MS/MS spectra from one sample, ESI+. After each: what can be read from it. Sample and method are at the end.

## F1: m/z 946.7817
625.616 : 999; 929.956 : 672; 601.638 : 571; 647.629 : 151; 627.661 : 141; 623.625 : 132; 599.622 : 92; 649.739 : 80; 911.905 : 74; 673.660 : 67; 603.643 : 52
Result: Best ion formula, uncertain: C61H104NO6+. Observed at 27.2 min.

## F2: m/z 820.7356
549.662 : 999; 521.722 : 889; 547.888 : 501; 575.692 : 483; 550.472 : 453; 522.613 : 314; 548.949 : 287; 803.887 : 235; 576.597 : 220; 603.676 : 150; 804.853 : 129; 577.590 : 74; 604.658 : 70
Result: Best ion formula, uncertain: C51H98NO6+. Some main peaks are unassigned, so the spectrum may be mixed. Observed at 27.2 min.

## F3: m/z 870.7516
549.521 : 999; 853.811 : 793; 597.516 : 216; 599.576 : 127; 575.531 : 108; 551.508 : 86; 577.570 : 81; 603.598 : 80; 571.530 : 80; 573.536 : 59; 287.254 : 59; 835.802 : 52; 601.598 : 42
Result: Best ion formula, uncertain: C55H100NO6+. Observed at 27.2 min.
Annotated peaks: 549.521 C36H69O3+; 571.530 C35H71O5+; 577.570 C42H73+; 599.576 C41H75O2+

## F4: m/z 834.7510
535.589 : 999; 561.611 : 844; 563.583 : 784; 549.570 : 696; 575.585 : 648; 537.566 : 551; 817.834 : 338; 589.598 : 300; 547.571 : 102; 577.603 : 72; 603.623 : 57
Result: Best ion formula, uncertain: C52H100NO6+. A better scan would help confirm this. Observed at 27.5 min.

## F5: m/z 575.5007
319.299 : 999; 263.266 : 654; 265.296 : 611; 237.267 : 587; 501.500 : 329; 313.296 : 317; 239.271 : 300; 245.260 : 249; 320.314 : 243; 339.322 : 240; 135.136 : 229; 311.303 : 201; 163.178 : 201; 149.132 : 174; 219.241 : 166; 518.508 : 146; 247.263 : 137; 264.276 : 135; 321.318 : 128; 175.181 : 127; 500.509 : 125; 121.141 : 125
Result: Best ion formula, uncertain: C37H67O4+. Observed at 27.3 min.

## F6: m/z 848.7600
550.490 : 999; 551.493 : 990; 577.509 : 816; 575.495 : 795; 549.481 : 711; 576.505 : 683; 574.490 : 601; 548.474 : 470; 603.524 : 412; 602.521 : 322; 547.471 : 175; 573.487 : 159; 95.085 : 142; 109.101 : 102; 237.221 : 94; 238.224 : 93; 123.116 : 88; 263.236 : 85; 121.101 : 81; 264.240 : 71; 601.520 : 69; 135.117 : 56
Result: Ion formula C53H100NO6+; adduct and structure open. The selected precursor is its M+2 isotope peak. Observed at 27.3 min.

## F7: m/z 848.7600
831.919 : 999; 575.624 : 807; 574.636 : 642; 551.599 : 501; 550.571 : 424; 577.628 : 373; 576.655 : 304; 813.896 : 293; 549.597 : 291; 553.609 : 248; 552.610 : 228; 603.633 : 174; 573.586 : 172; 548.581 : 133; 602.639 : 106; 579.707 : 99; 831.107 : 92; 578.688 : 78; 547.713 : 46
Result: Best ion formula, uncertain: C53H100NO6+. The selected precursor is its M+2 isotope peak. Observed at 27.4 min.

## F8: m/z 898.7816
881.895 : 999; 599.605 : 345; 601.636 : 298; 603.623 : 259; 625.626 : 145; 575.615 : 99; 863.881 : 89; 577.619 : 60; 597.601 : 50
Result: Best ion formula, uncertain: C57H104NO6+. A better scan would help confirm this. Observed at 27.5 min.

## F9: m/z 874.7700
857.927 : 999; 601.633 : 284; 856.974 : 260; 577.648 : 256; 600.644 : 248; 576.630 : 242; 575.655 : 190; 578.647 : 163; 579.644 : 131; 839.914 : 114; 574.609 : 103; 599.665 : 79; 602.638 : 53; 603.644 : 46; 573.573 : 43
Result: Best ion formula, uncertain: C55H102NO6+. The selected precursor is its M+2 isotope peak. Observed at 27.5 min.

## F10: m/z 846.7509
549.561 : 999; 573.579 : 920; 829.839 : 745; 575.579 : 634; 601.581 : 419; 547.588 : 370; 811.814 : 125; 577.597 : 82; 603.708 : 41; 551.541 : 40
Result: Best ion formula, uncertain: C53H100NO6+. A better scan would help confirm this. Observed at 27.4 min.

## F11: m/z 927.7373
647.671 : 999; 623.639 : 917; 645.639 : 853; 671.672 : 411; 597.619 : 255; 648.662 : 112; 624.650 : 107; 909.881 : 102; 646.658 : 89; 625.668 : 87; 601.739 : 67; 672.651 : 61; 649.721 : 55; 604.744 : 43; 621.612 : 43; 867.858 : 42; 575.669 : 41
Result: Ion formula C59H100NaO6+; adduct and structure open. A better scan would help confirm this. Observed at 27.2 min.

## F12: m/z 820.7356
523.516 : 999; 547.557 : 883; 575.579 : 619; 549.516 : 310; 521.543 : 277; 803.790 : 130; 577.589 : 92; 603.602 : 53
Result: Ion formula C51H98NO6+; adduct and structure open. A better scan would help confirm this. Observed at 27.3 min.

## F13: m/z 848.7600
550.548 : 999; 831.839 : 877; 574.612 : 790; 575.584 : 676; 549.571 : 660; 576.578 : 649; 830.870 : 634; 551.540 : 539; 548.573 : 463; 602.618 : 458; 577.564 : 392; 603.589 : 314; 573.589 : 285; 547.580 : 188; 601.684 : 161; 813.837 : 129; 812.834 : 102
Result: Best ion formula, uncertain: C53H100NO6+. The selected precursor is its M+2 isotope peak. Observed at 27.3 min.

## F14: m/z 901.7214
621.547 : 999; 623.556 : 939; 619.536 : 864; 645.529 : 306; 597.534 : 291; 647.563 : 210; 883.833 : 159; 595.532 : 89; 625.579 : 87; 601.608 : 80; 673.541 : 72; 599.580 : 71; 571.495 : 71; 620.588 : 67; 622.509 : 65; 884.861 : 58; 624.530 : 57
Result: Likely formula C57H98O6 ([M+Na]+, ion C57H98NaO6+). Class: Glycerolipids. A better scan would help confirm this. Observed at 27.1 min.
Annotated peaks: 621.547 C39H73O5+; 673.541 C42H73O6+

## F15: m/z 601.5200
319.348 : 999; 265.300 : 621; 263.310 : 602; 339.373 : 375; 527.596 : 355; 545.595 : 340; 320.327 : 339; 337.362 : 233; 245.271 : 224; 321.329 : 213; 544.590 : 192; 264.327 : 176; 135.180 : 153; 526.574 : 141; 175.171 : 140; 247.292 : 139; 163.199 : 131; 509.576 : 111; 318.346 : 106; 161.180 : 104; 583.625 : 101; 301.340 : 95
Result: Best ion formula, uncertain: C39H69O4+. A better scan would help confirm this. Observed at 27.4 min.

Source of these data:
MS platform: LTQ Velos ETD
Sample: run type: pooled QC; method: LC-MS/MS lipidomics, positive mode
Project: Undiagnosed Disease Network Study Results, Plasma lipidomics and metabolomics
